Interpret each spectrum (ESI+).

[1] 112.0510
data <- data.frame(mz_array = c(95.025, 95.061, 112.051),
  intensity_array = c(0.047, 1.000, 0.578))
C4H6N3O+; most likely C4H5N3O as [M+H]+. No structure assigned. Much of the strong signal is not assigned to this ion. RT 346 s. Energy setting: 35.

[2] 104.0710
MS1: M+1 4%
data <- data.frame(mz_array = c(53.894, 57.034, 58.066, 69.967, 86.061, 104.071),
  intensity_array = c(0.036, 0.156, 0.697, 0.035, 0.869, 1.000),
  label = c(NA, "C3H5O+", "C3H8N+", NA, "C4H8NO+", "C4H10NO2+ precursor"))
[M+H]+ of C4H9NO2; best candidate, uncertain: 3-aminoisobutanoic acid, CC(CN)C(=O)O. (p = 0.69). RT 352 s. Energy setting: 35.
Chance of each structure for C4H9NO2 [M+H]+: 69% 3-aminoisobutanoic acid, CC(CN)C(=O)O; 31% something else

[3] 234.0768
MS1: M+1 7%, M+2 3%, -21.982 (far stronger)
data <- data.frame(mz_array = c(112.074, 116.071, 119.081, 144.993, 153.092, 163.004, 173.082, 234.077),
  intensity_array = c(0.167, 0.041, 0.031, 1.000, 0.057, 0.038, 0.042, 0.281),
  label = c("C4H11NNaO+", "C5H10NO2+", NA, "C3H6NaO3S+", NA, NA, NA, "C7H17NNaO4S+ precursor"))
[M+Na]+ of C7H17NO4S; best candidate, uncertain: C[N+](C)(CCO)CCCS(=O)(=O)[O-]. Likely class: Organic sulfonic acids and derivatives. (p = 0.57). RT 362 s. Energy setting: 35.
Chance of each structure for C7H17NO4S [M+Na]+: 57% C[N+](C)(CCO)CCCS(=O)(=O)[O-]; 43% something else

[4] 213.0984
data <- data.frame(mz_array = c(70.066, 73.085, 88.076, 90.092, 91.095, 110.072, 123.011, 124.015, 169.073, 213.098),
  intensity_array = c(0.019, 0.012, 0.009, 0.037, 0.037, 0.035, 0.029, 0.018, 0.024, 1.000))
Ion formula C7H18NO4S+; adduct and structure open. The selected precursor is its M+1 isotope peak. RT 362 s. Energy setting: 35.

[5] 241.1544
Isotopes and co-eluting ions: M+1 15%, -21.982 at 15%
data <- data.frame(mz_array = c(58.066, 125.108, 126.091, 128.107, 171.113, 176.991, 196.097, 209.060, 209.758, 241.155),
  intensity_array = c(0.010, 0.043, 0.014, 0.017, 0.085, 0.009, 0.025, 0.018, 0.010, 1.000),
  label = c("C3H8N+", "C7H13N2+", "C7H12NO+", "C7H14NO+", "C8H15N2O2+", NA, "C10H14NO3+", NA, NA, "C12H21N2O3+ precursor"))
Best ion formula, uncertain: C12H21N2O3+. (p = 0.78). RT 365 s. Energy setting: 35.

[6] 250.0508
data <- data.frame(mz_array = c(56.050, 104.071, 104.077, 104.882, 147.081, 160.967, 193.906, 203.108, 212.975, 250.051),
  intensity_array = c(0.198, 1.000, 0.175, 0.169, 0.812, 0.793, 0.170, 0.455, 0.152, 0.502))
Best ion formula, uncertain: C7H17KNO4S+. This ion alone may not settle the call. RT 365 s. Energy setting: 35.

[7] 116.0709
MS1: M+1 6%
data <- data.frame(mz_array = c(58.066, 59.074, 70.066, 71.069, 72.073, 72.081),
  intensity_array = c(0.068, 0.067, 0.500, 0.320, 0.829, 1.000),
  label = c("C3H8N+", NA, "C4H8N+", NA, NA, "C4H10N+"))
[M+H]+ of C5H9NO2; best candidate, uncertain: Proline, O=C(O)C1CCCN1. (p = 0.62). RT 368 s. Energy setting: 35.
Chance of each structure for C5H9NO2 [M+H]+: 62% Proline, O=C(O)C1CCCN1; 38% something else

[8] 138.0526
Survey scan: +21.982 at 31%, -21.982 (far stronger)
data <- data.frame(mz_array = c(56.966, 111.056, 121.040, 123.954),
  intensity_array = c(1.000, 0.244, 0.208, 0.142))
Ion formula C5H9NNaO2+; adduct and structure open. This ion alone may not settle the call. Much of the strong signal is not assigned to this ion. RT 372 s. Energy setting: 35.

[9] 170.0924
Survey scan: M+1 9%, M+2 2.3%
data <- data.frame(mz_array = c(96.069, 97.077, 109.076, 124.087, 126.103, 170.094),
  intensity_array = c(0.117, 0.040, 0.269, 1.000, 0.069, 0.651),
  label = c(NA, NA, "C6H9N2+", "C6H10N3+", "C6H12N3+", "C7H12N3O2+ precursor"))
[M+H]+ of C7H11N3O2, probably 1-Methyl-L-histidine, Cn1cnc(CC(N)C(=O)O)c1. (p = 0.78). RT 375 s. Energy setting: 35.
Chance of each structure for C7H11N3O2 [M+H]+: 78% 1-Methyl-L-histidine, Cn1cnc(CC(N)C(=O)O)c1; 4% 3-methylhistidine, Cn1cncc1CC(N)C(=O)O; 18% something else

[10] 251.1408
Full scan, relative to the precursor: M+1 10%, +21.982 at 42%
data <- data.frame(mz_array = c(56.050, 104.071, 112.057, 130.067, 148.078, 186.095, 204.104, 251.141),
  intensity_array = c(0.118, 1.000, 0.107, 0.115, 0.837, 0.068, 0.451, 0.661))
Low-mass fragments fit 104.071 C4H10NO2+, 56.050 C3H6N+. RT 375 s. Energy setting: 35.

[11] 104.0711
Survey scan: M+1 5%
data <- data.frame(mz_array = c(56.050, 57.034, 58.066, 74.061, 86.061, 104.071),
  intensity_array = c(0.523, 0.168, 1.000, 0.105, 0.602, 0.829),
  label = c("C3H6N+", "C3H5O+", "C3H8N+", "C3H8NO+", "C4H8NO+", "C4H10NO2+ precursor"))
C4H10NO2+; most likely C4H9NO2 as [M+H]+. No structure assigned. (p = 0.71). RT 378 s. Energy setting: 35.
Chance of each structure for C4H9NO2 [M+H]+: 12% 2-(aminomethyl)-3-hydroxypropanal, NCC(C=O)CO; 8% 3-hydroxy-2-(methylamino)propanal, CNC(C=O)CO; 6% 3-iminobutane-1,2-diol, CC(=N)C(O)CO; 5% 3-aminoisobutanoic acid, CC(CN)C(=O)O; 69% something else

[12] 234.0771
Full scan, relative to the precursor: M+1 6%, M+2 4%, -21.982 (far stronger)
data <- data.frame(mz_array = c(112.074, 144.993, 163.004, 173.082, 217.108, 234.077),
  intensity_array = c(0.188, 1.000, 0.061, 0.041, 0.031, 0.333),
  label = c("C4H11NNaO+", "C3H6NaO3S+", "C3H8NaO4S+", NA, NA, "C7H17NNaO4S+ precursor"))
[M+Na]+ of C7H17NO4S; best candidate, uncertain: C[N+](C)(CCO)CCCS(=O)(=O)[O-]. Likely class: Organic sulfonic acids and derivatives. (p = 0.58). RT 388 s. Energy setting: 35.
Chance of each structure for C7H17NO4S [M+Na]+: 58% C[N+](C)(CCO)CCCS(=O)(=O)[O-]; 42% something else

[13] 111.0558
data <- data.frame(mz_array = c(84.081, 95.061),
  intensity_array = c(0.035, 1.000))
Best ion formula, uncertain: C5H7N2O+. This scan alone may not settle the call. RT 394 s. Energy setting: 35.

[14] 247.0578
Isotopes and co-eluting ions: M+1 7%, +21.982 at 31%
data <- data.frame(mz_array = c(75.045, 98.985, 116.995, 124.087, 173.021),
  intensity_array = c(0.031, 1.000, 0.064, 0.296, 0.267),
  label = c(NA, "H4O4P+", NA, NA, "C3H10O6P+"))
[M+H]+ of C6H15O8P, probably glycero-3-phospho-(1'-glycerol), O=P(O)(OCC(O)CO)OCC(O)CO. (p = 0.70). RT 397 s. Energy setting: 35.
Chance of each structure for C6H15O8P [M+H]+: 70% glycero-3-phospho-(1'-glycerol), O=P(O)(OCC(O)CO)OCC(O)CO; 4% O=P(O)(OCC(O)CO)OC(CO)CO; 26% something else

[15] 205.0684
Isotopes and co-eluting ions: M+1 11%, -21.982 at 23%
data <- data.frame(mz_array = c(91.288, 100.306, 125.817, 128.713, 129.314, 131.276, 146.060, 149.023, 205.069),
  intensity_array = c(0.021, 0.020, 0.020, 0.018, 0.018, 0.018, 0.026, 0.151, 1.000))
Best ion formula, uncertain: C6H14NaO6+. This ion alone may not settle the call. RT 398 s. Energy setting: 35.

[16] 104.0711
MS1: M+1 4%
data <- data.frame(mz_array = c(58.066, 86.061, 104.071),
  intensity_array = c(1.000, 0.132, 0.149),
  label = c("C3H8N+", "C4H8NO+", "C4H10NO2+ precursor"))
[M+H]+ of C4H9NO2, probably 3-aminoisobutanoic acid, CC(CN)C(=O)O. (p = 0.70). RT 400 s. Energy setting: 35.
Chance of each structure for C4H9NO2 [M+H]+: 70% 3-aminoisobutanoic acid, CC(CN)C(=O)O; 30% something else

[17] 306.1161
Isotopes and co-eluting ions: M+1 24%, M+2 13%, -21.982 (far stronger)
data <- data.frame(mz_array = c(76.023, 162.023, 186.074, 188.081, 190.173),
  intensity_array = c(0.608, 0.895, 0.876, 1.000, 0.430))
Ion formula C10H21NNaO8+; adduct and structure open. This ion alone may not settle the call. Much of the strong signal is not assigned to this ion. RT 404 s. Energy setting: 35.

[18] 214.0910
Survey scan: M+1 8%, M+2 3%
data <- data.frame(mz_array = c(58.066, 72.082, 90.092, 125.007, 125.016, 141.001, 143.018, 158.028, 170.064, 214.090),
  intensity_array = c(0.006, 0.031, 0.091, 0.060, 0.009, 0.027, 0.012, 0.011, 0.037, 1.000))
Best ion formula, uncertain: C7H18NO4S+. The selected precursor is its M+2 isotope peak. RT 404 s. Energy setting: 35.

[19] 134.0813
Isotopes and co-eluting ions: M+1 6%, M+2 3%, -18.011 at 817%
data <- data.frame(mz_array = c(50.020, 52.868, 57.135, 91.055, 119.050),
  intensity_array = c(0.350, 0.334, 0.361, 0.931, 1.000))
Best ion formula, uncertain: C5H12NO3+. Much of the strong signal is not assigned to this ion. RT 411 s. Energy setting: 35.

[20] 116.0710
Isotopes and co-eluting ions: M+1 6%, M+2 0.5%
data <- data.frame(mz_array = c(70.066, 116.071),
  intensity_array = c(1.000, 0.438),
  label = c("C4H8N+", "C5H10NO2+ precursor"))
Ion formula C5H10NO2+; adduct and structure open. Likely class: Carboxylic acids and derivatives. This scan alone may not settle the call. (p = 0.98). RT 414 s. Energy setting: 35.
Chance of each structure for C5H9NO2 [M+H]+: 29% Proline, O=C(O)C1CCCN1; 71% something else

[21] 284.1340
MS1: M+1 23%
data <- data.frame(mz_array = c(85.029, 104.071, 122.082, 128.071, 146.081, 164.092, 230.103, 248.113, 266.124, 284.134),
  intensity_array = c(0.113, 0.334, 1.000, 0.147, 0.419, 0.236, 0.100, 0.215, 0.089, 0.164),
  label = c("C4H5O2+", "C4H10NO2+", "C4H12NO3+", "C6H10NO2+", "C6H12NO3+", "C6H14NO4+", "C10H16NO5+", "C10H18NO6+", "C10H20NO7+", "C10H22NO8+ precursor"))
Likely O=CC(NCC(O)C(O)CO)C(O)C(O)C(O)CO or a close isomer (C10H21NO8, [M+H]+). (p = 0.79). RT 414 s. Energy setting: 35.
Chance of each structure for C10H21NO8 [M+H]+: 13% O=CC(NCC(O)C(O)CO)C(O)C(O)C(O)CO; 6% O=C(CNC(CO)(CO)CO)C(O)C(O)C(O)CO (in silico); 81% something else

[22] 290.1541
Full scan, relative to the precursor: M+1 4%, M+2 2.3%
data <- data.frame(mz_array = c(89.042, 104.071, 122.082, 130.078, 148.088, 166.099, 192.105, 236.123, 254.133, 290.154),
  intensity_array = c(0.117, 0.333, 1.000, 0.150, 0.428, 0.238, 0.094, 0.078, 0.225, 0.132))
Mass differences fit 2 H2O to 254.133. Formula candidates: C12H24N3O3S+ 0.70. Top candidate: [M+H]+ of C12H23N3O3S. If C12H24N3O3S+: assigned ions: 254.133 C12H20N3OS+, 236.123 C12H18N3S+, 192.105 C8H18NO2S+, 166.099 C8H12N3O+, 148.088 C8H10N3+, 122.082 C4H12NO3+, 104.071 C4H10NO2+, 89.042 C4H9S+. RT 414 s. Energy setting: 35.

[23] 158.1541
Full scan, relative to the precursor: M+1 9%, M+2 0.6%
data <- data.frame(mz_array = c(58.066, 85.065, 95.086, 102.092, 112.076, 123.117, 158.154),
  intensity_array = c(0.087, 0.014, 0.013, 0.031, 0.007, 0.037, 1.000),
  label = c("C3H8N+", "C5H9O+", "C7H11+", "C5H12NO+", NA, "C9H15+", "C9H20NO+ precursor"))
[M+H]+ of C9H19NO, probably 2,2,6,6-Tetramethyl-4-piperidinol, CC1(C)CC(O)CC(C)(C)N1. (p = 0.76). RT 417 s. Energy setting: 35.
Chance of each structure for C9H19NO [M+H]+: 76% 2,2,6,6-Tetramethyl-4-piperidinol, CC1(C)CC(O)CC(C)(C)N1; 24% something else

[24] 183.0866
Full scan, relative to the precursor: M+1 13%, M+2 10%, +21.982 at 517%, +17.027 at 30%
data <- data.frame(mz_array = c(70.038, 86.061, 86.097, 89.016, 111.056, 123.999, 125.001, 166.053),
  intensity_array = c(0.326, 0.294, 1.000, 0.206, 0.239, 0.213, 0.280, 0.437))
Low-mass fragments fit 111.056 C5H7N2O+, 86.061 C4H8NO+. RT 420 s. Energy setting: 35.

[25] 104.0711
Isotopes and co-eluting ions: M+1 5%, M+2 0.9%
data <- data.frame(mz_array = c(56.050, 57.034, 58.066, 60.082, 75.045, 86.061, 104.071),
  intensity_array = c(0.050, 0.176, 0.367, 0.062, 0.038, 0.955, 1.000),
  label = c("C3H6N+", "C3H5O+", "C3H8N+", "C3H10N+", NA, "C4H8NO+", "C4H10NO2+ precursor"))
Likely 3-aminoisobutanoic acid, CC(CN)C(=O)O or a close isomer (C4H9NO2, [M+H]+). (p = 0.81). RT 423 s. Energy setting: 35.
Chance of each structure for C4H9NO2 [M+H]+: 46% 3-aminoisobutanoic acid, CC(CN)C(=O)O; 54% something else

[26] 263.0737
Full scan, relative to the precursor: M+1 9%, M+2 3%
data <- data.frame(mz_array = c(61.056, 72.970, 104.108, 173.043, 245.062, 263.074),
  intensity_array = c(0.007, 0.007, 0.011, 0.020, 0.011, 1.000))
Best ion formula, uncertain: C8H16NaO8+. This scan alone may not settle the call. RT 423 s. Energy setting: 35.

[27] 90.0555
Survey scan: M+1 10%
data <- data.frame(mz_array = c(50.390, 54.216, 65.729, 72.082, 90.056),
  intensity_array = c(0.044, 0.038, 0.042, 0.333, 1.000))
Ion formula C3H8NO2+; adduct and structure open. This scan alone may not settle the call. RT 426 s. Energy setting: 35.

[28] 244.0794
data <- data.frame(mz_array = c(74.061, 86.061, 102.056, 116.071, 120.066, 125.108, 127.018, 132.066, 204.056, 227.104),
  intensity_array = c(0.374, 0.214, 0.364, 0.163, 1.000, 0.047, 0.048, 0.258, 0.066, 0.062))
Low-mass fragments fit 132.066 C5H10NO3+, 120.066 C4H10NO3+, 116.071 C5H10NO2+, 102.056 C4H8NO2+, 86.061 C4H8NO+, 74.061 C3H8NO+. RT 429 s. Energy setting: 35.

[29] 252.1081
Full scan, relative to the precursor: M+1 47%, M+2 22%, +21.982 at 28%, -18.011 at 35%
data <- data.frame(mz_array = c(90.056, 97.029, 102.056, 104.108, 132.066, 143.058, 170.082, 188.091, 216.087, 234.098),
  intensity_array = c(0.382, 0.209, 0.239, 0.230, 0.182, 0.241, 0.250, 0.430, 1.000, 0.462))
Mass differences fit H2O to 234.098, 2 H2O to 216.087, C6H10O5 to 90.056. Low-mass fragments fit 132.066 C5H10NO3+, 104.108 C5H14NO+, 102.056 C4H8NO2+, 90.056 C3H8NO2+. Often a marker: 104.108 (choline); isomers are possible. RT 432 s. Energy setting: 35.

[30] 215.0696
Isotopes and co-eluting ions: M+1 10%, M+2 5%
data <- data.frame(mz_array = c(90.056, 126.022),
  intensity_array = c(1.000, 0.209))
Formula candidates: C5H15N2O5S+ 0.77. Top candidate: [M+H]+ of C5H14N2O5S. If C5H15N2O5S+: peaks explained: 126.022 C2H8NO3S+, 90.056 C3H8NO2+. RT 436 s. Energy setting: 35.

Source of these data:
Source: Mus musculus
Acquired on: Thermo Q Exactive Orbitrap
Run details: treatment: 13C-glucose infusion of dam for 3 hours; health: diabetic pregnancy (hyperglycemic); material: fetal heart; genotype: Akita diabetic dam; time: embryonic day 12
Project: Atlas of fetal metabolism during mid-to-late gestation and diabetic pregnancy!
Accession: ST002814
